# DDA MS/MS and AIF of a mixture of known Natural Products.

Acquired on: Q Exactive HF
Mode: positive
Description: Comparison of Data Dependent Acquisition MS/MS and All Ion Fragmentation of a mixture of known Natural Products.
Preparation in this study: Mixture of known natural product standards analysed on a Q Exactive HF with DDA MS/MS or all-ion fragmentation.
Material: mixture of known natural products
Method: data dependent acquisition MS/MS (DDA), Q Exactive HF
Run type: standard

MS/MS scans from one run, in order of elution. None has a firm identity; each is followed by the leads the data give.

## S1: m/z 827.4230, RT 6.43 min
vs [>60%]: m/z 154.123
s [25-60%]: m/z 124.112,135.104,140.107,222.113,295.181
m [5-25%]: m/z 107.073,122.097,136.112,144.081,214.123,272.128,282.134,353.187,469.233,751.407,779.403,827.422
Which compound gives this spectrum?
C46H59N4O10+; most likely C46H58N4O10 as [M+H]+. No structure assigned. Confidence 0.86.
Possible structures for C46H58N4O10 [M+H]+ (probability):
  CCC1(O)CC2CN(CCc3c([nH]c4ccccc34)C(C(=O)OC)(c3cc4c(cc3OC)N(C)C3C(O)(C(=O)OC)C(OC(C)=O)C5(CC)C=CC[N+]6([O-])CCC43C56)C2)C1, p=0.10
  CCC1(O)CC2CC(C(=O)OC)(c3cc4c(cc3OC)N(C)C3C(O)(C(=O)OC)C(OC(C)=O)C5(CC)C=CCN6CCC43C65)c3[nH]c4ccccc4c3CC[N+]([O-])(C2)C1, p=0.07
  CCC1(O)CC2CN(CCc3c([nH]c4ccccc34)C(C(=O)OC)(c3cc4c(cc3OC)N(C)C3C(O)(C(=O)OC)C(OC(=O)CO)C5(CC)C=CCN6CCC43C65)C2)C1, p=0.07
  other, p=0.76
Peak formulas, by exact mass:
  827.422: C46H59N4O10+ (precursor)
  779.403: C45H55N4O8+
  751.407: C44H55N4O7+
  469.233: C26H33N2O6+
  353.187: C21H25N2O3+
  295.181: C19H23N2O+
  282.134: C14H20NO5+
  272.128: C16H18NO3+
  222.113: C12H16NO3+
  214.123: C14H16NO+
  154.123: C9H16NO+
  144.081: C10H10N+
  140.107: C8H14NO+
  136.112: C9H14N+
  135.104: C9H13N+•
  124.112: C8H14N+
  122.097: C8H12N+
  107.073: C7H9N+•

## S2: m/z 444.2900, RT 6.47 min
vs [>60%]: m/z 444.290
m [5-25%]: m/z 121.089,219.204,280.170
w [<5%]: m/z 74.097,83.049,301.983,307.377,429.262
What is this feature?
By mass alone: 83.049 C5H7O+, 74.097 C4H12N+.

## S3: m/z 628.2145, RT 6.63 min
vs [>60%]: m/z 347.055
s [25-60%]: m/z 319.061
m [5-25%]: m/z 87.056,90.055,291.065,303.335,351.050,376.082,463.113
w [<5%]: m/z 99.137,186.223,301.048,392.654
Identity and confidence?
By mass alone: 90.055 C3H8NO2+, 87.056 C3H7N2O+.
